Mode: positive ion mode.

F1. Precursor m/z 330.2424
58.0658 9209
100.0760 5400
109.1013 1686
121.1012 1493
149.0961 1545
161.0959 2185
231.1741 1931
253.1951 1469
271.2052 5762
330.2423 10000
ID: Best ion formula, uncertain: C21H32NO2+. Confidence 0.65. It comes off at 324 s.
Annotated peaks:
m/z 58.0658 C3H8N+
m/z 100.0760 C5H10NO+
m/z 109.1013 C8H13+
m/z 149.0961 C10H13O+ loss of C11H19NO
m/z 161.0959 C11H13O+ loss of C10H19NO
m/z 231.1741 C16H23O+ loss of C5H9NO
m/z 253.1951 C19H25+ loss of C2H7NO2
m/z 271.2052 C19H27O+ loss of C2H5NO
m/z 330.2423 precursor

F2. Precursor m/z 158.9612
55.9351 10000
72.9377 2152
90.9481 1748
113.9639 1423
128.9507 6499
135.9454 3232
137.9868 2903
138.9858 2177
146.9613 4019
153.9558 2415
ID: Likely inorganic or metal-containing ion. Confidence 0.80. It comes off at 327 s.

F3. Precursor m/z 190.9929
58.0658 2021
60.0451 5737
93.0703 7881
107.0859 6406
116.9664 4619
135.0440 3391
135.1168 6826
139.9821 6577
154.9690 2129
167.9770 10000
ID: Likely inorganic or metal-containing ion. A better scan would help confirm this. Confidence 0.78. It comes off at 327 s.

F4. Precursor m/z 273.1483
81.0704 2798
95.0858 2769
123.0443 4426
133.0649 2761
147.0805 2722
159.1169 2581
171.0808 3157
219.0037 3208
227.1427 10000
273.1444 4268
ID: Losses from the precursor: CH2O2 to 227.1427. Fragments with one fitting formula: 123.0443 C7H7O2+, 95.0858 C7H11+. No formula scored well. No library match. It comes off at 327 s.

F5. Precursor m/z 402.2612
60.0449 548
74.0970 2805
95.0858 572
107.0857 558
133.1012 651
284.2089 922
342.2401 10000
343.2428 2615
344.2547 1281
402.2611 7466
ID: Best ion formula, uncertain: C22H37NNaO4+. Confidence 0.57. It comes off at 330 s.
Annotated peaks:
m/z 60.0449 C2H6NO+
m/z 74.0970 C4H12N+
m/z 95.0858 C7H11+
m/z 107.0857 C8H11+
m/z 342.2401 C20H33NNaO2+ loss of C2H4O2
m/z 402.2611 precursor

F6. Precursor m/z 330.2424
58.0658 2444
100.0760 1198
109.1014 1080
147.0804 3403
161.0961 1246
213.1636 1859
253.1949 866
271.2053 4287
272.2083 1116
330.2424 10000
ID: Best ion formula, uncertain: C21H32NO2+. Confidence 0.65. It comes off at 330 s.
Annotated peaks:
m/z 58.0658 C3H8N+
m/z 100.0760 C5H10NO+
m/z 109.1014 C8H13+
m/z 147.0804 C10H11O+ loss of C11H21NO
m/z 161.0961 C11H13O+ loss of C10H19NO
m/z 213.1636 C16H21+ loss of C5H11NO2
m/z 253.1949 C19H25+ loss of C2H7NO2
m/z 271.2053 C19H27O+ loss of C2H5NO
m/z 330.2424 precursor

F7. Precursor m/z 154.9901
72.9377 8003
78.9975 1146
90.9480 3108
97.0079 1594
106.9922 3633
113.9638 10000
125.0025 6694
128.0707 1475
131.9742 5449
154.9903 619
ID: Reads as iron adduct ion (FeC4H7N2O+). Confidence 0.90. It comes off at 330 s.

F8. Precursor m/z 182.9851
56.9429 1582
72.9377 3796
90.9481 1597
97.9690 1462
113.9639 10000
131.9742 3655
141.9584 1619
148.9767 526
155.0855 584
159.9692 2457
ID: Likely inorganic or metal-containing ion. Confidence 0.80. It comes off at 330 s.

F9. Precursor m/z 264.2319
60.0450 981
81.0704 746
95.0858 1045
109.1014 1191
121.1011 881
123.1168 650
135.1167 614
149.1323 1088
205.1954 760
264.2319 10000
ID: Likely formula C17H29NO ([M+H]+, ion C17H30NO+). Confidence 0.89. It comes off at 331 s.
Annotated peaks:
m/z 60.0450 C2H6NO+
m/z 81.0704 C6H9+ loss of C11H21NO
m/z 95.0858 C7H11+ loss of C10H19NO
m/z 109.1014 C8H13+ loss of C9H17NO
m/z 149.1323 C11H17+ loss of C6H13NO
m/z 205.1954 C15H25+ loss of C2H5NO
m/z 264.2319 precursor

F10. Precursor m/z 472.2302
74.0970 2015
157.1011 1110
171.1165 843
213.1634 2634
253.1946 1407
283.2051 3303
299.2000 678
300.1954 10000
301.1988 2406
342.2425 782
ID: Fragments with one fitting formula: 171.1165 C13H15+, 157.1011 C12H13+. Formula candidates: C24H35NNaO7+ (77% of fragment height). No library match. It comes off at 332 s.

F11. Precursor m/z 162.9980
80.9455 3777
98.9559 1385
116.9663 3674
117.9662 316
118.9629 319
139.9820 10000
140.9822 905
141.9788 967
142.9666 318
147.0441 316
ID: Likely inorganic or metal-containing ion. Confidence 0.80. It comes off at 332 s.

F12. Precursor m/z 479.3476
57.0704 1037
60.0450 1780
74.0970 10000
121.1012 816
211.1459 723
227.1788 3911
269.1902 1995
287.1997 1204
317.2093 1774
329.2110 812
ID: Fragments with one fitting formula: 57.0704 C4H9+. No formula scored well. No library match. It comes off at 332 s.

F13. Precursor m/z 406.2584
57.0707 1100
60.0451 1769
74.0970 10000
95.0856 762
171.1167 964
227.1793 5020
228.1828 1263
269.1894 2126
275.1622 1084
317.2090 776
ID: Best ion formula, uncertain: C23H36NO5+. Confidence 0.57. It comes off at 333 s.
Candidates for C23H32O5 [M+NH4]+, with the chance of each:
11alpha,17beta-Dihydroxyandrost-4-en-3-one diacetate, CC(=O)OC1CC2(C)C(OC(C)=O)CCC2C2CCC3=CC(=O)CCC3(C)C12 (0.08)
CC(=O)OC1CCC2(C)C(=CCC3C4CC(OC(C)=O)C(=O)C4(C)CCC32)C1 (0.05)
CC(=O)OC1CCC2C3C(C)CC4=CC(=O)CCC4(OC(C)=O)C3CCC12C (0.04)
other (0.83)
Annotated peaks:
m/z 57.0707 C4H9+
m/z 60.0451 C2H6NO+
m/z 74.0970 C4H12N+
m/z 95.0856 C7H11+
m/z 171.1167 C13H15+
m/z 227.1793 C17H23+ loss of C6H13NO5
m/z 269.1894 C19H25O+ loss of C4H11NO4

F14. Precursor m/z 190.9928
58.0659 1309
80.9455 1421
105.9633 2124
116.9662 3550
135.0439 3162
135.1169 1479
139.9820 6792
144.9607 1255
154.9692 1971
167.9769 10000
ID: Likely inorganic or metal-containing ion. Confidence 0.80. It comes off at 333 s.

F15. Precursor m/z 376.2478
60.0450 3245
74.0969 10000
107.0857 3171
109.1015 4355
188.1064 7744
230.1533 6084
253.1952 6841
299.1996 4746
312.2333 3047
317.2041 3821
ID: Likely formula C22H33NO4 ([M+H]+, ion C22H34NO4+). A better scan would help confirm this. Confidence 0.78. It comes off at 334 s.
Annotated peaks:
m/z 60.0450 C2H6NO+
m/z 74.0969 C4H12N+
m/z 107.0857 C8H11+
m/z 109.1015 C8H13+
m/z 188.1064 C12H14NO+ loss of C10H20O3
m/z 230.1533 C15H20NO+ loss of C7H14O3
m/z 253.1952 C19H25+ loss of C3H9NO4
m/z 312.2333 C21H30NO+ loss of CH2O2 + H2O

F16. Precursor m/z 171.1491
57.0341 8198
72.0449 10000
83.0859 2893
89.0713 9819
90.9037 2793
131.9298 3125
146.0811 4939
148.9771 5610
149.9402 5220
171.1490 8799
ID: Likely formula C9H18N2O ([M+H]+, ion C9H19N2O+). It comes off at 334 s.

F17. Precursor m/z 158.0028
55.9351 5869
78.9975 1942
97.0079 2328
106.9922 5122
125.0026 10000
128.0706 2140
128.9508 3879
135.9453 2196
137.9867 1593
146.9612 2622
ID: No formula scored well. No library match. It comes off at 334 s.

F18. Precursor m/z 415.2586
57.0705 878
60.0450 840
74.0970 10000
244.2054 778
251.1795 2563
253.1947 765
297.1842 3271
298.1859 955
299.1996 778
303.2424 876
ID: No formula scored well. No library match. It comes off at 335 s.

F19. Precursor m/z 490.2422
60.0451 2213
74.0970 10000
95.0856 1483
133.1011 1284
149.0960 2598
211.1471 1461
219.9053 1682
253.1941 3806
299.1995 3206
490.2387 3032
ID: Fragments with one fitting formula: 149.0960 C10H13O+, 95.0856 C7H11+. No formula scored well. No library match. It comes off at 335 s.

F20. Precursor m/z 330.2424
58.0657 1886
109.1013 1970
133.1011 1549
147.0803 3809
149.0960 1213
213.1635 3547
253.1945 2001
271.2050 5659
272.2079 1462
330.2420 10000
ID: Best ion formula, uncertain: C21H32NO2+. Confidence 0.65. It comes off at 336 s.
Annotated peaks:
m/z 58.0657 C3H8N+
m/z 109.1013 C8H13+
m/z 147.0803 C10H11O+ loss of C11H21NO
m/z 149.0960 C10H13O+ loss of C11H19NO
m/z 213.1635 C16H21+ loss of C5H11NO2
m/z 253.1945 C19H25+ loss of C2H7NO2
m/z 271.2050 C19H27O+ loss of C2H5NO
m/z 330.2420 precursor

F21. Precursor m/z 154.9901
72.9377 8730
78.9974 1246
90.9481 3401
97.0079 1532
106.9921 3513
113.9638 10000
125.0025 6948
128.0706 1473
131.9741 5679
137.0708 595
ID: Reads as iron adduct ion (FeC4H7N2O+). Confidence 0.90. It comes off at 336 s.

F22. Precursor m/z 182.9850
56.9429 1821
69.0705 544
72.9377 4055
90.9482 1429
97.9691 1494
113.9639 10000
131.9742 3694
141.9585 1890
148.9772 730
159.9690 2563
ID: Likely inorganic or metal-containing ion. Confidence 0.80. It comes off at 336 s.

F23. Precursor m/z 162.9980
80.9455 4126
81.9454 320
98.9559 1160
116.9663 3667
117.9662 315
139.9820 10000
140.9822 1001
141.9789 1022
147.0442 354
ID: Likely inorganic or metal-containing ion. Confidence 0.80. It comes off at 338 s.

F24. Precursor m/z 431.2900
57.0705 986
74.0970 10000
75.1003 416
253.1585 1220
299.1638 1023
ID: Best ion formula, uncertain: C25H39N2O4+. This ion alone may not settle the call. Confidence 0.86. It comes off at 338 s.
Annotated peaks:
m/z 57.0705 C4H9+
m/z 74.0970 C4H12N+
m/z 253.1585 C18H21O+ loss of C7H18N2O3
m/z 299.1638 C19H23O3+ loss of C6H16N2O

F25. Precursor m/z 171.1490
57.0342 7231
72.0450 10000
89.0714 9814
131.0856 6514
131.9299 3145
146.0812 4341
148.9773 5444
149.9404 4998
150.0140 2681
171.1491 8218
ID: Likely formula C9H18N2O ([M+H]+, ion C9H19N2O+). It comes off at 340 s.

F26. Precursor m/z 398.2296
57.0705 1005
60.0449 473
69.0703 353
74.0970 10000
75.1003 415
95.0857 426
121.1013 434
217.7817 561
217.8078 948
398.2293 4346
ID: Likely formula C22H33NO4 ([M+Na]+, ion C22H33NNaO4+). Confidence 0.83. It comes off at 341 s.
Candidates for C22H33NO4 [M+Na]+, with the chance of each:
CC1(C(=O)O)CCCC2(C)C1CCC1(C)C3=C(CCC12)CN(CCO)C3=O (in silico) (0.05)
C=C1C2CCC3(C(O)CC4C5(C)CCCC4(C4OCCN4C5O)C3C2)C1O (0.05)
other (0.90)
Annotated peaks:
m/z 57.0705 C4H9+
m/z 60.0449 C2H6NO+
m/z 74.0970 C4H12N+
m/z 95.0857 C7H11+
m/z 398.2293 precursor

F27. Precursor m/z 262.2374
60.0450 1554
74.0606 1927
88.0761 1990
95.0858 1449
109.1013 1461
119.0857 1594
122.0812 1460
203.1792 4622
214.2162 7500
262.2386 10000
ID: Best ion formula, uncertain: C14H32NO3+. Confidence 0.85. It comes off at 342 s.
Annotated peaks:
m/z 60.0450 C2H6NO+
m/z 74.0606 C3H8NO+ loss of C11H24O2
m/z 88.0761 C4H10NO+ loss of C10H22O2
m/z 95.0858 C7H11+ loss of C7H21NO3
m/z 109.1013 C8H13+ loss of C6H19NO3
m/z 119.0857 C9H11+ loss of C5H21NO3
m/z 122.0812 C4H12NO3+ loss of C10H20
m/z 214.2162 C13H28NO+ loss of CH4O2
m/z 262.2386 precursor

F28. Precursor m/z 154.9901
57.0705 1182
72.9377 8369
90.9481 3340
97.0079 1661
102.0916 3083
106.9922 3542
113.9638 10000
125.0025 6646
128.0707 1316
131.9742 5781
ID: Reads as iron adduct ion (FeC4H7N2O+). Confidence 0.90. It comes off at 342 s.

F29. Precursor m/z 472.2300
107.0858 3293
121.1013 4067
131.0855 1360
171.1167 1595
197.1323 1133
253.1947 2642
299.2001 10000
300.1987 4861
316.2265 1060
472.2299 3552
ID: Fragments with one fitting formula: 171.1167 C13H15+, 107.0858 C8H11+. Formula candidates: C30H34NO2S+ (93% of fragment height). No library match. It comes off at 343 s.

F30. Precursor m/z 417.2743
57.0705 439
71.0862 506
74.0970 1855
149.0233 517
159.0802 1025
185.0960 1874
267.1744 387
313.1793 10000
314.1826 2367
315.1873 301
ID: Fragments with one fitting formula: 159.0802 C11H11O+. Formula candidates: C24H37N2O4+ (54% of fragment height). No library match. It comes off at 343 s.

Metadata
Source given for the study: environmental samples
Mass spectrometer: Q Exactive HF
Preparation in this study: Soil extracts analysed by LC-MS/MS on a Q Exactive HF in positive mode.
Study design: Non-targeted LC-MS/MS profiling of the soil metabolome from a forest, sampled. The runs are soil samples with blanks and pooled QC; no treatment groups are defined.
Method: positive mode LC-MS/MS, Q Exactive HF
Setting: forest
Material: forest soil
Dataset: Tuebingen Forest Soil Meta-Metabolome
Repository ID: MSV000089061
